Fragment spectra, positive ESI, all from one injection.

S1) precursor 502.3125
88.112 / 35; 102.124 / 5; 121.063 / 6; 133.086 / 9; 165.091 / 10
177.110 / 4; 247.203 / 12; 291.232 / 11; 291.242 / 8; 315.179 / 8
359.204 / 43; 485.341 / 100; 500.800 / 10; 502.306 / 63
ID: By mass alone: 133.086 C6H13O3+, 88.112 C5H14N+. RT = 10.7 min

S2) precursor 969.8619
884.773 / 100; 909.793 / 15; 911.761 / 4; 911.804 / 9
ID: Ion formula probably C61H113N2O6+. Another ion of the same compound would help confirm this. RT = 10.7 min.
Assigned peaks: 911.804: C59H107O6+ loss of C2H6N2; 909.793: C59H105O6+ loss of C2H8N2; 884.773: C56H102NO6+ loss of C5H11N

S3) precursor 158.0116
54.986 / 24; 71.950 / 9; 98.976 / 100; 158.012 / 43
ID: Reads as inorganic or metal-containing ion. RT = 11.1 min

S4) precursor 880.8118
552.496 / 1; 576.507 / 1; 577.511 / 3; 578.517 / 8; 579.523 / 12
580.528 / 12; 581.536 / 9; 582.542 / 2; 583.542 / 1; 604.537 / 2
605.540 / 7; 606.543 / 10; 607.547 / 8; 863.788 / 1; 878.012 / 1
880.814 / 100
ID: Ion formula probably C55H108NO6+. What was isolated is the M+2 isotope of that ion. RT = 10.6 min

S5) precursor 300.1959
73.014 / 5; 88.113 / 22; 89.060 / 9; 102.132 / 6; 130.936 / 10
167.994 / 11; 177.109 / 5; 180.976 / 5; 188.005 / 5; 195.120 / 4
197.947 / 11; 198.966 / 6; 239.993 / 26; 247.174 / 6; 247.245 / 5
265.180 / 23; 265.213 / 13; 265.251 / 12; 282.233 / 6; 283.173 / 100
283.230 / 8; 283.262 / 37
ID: By mass alone: 89.060 C4H9O2+, 88.113 C5H14N+. RT = 11.6 min

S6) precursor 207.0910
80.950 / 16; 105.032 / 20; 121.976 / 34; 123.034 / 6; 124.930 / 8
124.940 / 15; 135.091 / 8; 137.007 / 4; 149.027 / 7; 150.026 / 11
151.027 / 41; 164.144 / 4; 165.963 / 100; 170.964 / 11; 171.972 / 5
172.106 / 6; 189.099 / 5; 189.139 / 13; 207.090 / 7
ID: Neutral losses: C4H8 to 151.027. RT = 11.2 min

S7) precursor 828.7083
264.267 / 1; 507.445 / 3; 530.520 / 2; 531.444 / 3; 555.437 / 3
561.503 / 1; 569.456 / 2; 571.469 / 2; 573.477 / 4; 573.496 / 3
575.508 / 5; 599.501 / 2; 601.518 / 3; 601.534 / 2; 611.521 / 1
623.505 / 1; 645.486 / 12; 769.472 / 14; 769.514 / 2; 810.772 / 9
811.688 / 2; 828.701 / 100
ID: Ion formula probably C52H94NO6+. RT = 9.7 min

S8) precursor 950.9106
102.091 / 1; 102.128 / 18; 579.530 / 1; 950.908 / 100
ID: Ion formula probably C60H120NO6+. RT = 10.9 min

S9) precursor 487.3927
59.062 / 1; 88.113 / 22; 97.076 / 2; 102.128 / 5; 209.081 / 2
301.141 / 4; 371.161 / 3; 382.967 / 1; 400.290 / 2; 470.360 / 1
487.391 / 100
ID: By mass alone: 102.128 C6H16N+, 97.076 C5H9N2+, 88.113 C5H14N+. RT = 11.9 min

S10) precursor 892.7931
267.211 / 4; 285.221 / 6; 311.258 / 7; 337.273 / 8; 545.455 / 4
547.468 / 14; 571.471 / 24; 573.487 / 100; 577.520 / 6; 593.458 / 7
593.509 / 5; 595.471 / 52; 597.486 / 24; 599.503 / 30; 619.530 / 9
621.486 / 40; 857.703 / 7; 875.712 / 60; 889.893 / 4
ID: Ion formula probably C55H106NO7+. RT = 9.7 min

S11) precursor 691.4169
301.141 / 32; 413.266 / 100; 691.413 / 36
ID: Ion formula probably C40H60NaO8+. RT = 9.7 min.
Assigned peaks: 691.413: C40H60NaO8+ precursor; 301.141: C16H22NaO4+

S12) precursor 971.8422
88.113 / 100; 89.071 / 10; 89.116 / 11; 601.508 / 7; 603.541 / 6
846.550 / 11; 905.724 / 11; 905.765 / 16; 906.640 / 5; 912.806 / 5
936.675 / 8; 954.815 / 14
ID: Neutral losses: NH3 to 954.815. By mass alone: 89.071 C3H9N2O+. RT = 10.5 min

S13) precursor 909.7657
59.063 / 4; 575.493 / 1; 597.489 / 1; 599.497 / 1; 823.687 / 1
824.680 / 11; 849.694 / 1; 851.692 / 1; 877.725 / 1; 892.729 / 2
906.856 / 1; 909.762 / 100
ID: Ion formula probably C57H101N2O6+. Another ion of the same compound would help confirm this. RT = 9.8 min

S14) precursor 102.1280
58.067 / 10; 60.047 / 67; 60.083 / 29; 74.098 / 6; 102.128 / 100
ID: Ion formula probably C6H16N+. RT = 12.3 min

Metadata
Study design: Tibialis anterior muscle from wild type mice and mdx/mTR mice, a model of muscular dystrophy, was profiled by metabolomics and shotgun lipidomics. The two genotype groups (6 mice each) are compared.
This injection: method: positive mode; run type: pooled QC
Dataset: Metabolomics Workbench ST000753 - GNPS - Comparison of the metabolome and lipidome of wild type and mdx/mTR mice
